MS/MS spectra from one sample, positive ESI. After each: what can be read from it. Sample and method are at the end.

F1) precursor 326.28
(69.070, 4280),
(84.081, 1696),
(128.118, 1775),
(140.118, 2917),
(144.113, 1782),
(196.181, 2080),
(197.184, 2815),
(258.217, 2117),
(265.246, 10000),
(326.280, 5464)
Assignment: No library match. Formula: undetermined. Fragments with one fitting formula: 144.113 C6H14N3O+, 140.118 C7H14N3+, 128.118 C6H14N3+, 84.081 C5H10N+, 69.070 C5H9+. Possible markers: 84.081 (lysine or pipecolate immonium). Retention time: 235 s.

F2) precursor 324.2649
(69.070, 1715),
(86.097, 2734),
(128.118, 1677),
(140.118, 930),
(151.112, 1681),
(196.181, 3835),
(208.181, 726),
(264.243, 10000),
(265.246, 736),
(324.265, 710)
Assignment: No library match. Formula: undetermined. Fragments with one fitting formula: 151.112 C10H15O+, 140.118 C7H14N3+, 128.118 C6H14N3+, 86.097 C5H12N+, 69.070 C5H9+. Possible markers: 86.097 (leucine or isoleucine immonium). Retention time: 237 s.

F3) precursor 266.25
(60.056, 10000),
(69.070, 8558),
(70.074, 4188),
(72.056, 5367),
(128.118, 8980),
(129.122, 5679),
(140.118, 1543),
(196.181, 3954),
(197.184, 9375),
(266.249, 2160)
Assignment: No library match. Formula: undetermined. Fragments with one fitting formula: 69.070 C5H9+. Retention time: 239 s.

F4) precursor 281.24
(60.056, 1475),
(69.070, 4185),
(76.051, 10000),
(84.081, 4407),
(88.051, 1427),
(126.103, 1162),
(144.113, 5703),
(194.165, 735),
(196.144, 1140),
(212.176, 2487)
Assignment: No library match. Formula: undetermined. Fragments with one fitting formula: 69.070 C5H9+. Retention time: 239 s.

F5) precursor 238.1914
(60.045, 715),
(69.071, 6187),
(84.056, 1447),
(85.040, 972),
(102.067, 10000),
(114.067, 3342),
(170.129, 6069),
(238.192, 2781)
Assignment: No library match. Formula: undetermined. Fragments with one fitting formula: 170.129 C8H16N3O+, 114.067 C4H8N3O+, 102.067 C3H8N3O+, 85.040 C3H5N2O+, 84.056 C3H6N3+, 69.071 C5H9+, 60.045 C2H6NO+. Retention time: 239 s.

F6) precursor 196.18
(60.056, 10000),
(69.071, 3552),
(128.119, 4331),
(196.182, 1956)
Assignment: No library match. Formula: undetermined. Fragments with one fitting formula: 128.119 C6H14N3+, 69.071 C5H9+. Retention time: 240 s.

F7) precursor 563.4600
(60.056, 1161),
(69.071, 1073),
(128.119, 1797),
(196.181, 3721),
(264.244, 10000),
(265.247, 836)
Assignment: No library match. Formula: undetermined. Fragments with one fitting formula: 128.119 C6H14N3+, 69.071 C5H9+. Retention time: 241 s.

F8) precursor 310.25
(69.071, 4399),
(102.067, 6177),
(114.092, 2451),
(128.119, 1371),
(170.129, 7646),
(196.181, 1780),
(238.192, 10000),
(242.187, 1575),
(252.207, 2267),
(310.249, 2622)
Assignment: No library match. Formula: undetermined. Fragments with one fitting formula: 170.129 C8H16N3O+, 128.119 C6H14N3+, 114.092 C6H12NO+, 102.067 C3H8N3O+, 69.071 C5H9+. Retention time: 241 s.

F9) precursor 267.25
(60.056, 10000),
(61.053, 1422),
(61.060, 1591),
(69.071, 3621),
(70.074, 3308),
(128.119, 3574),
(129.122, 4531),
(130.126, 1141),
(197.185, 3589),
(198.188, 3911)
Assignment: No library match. Formula: undetermined. Retention time: 241 s.

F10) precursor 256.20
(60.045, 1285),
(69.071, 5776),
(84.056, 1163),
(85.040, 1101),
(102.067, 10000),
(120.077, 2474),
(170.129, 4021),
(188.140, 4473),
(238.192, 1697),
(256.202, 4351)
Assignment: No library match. Formula: undetermined. Retention time: 241 s.

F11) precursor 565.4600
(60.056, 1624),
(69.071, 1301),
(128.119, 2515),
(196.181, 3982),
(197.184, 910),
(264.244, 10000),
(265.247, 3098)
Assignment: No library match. Formula: undetermined. Fragments with one fitting formula: 128.119 C6H14N3+, 69.071 C5H9+. Retention time: 242 s.

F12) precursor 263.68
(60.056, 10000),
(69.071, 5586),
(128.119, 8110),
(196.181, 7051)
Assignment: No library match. Formula: undetermined. Retention time: 242 s.

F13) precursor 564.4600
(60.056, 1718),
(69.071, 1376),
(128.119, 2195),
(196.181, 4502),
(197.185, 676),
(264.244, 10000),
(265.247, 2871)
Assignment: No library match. Formula: undetermined. Fragments with one fitting formula: 128.119 C6H14N3+, 69.071 C5H9+. Retention time: 242 s.

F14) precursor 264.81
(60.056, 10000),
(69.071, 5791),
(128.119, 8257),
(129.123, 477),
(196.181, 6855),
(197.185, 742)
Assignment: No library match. Formula: undetermined. Retention time: 242 s.

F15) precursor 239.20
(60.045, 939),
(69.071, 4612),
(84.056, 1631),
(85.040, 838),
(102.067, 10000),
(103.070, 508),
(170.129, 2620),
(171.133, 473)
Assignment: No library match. Formula: undetermined. Fragments with one fitting formula: 170.129 C8H16N3O+, 69.071 C5H9+. Retention time: 242 s.

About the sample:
Sample origin: Euphorbiaceae
MS platform: Q-Exactive Plus
Preparation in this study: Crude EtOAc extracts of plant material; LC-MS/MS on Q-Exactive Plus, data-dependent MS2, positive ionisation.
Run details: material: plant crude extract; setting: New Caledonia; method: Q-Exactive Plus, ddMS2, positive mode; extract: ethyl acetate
Study: New Caledonian Euphorbiaceae part2
Repository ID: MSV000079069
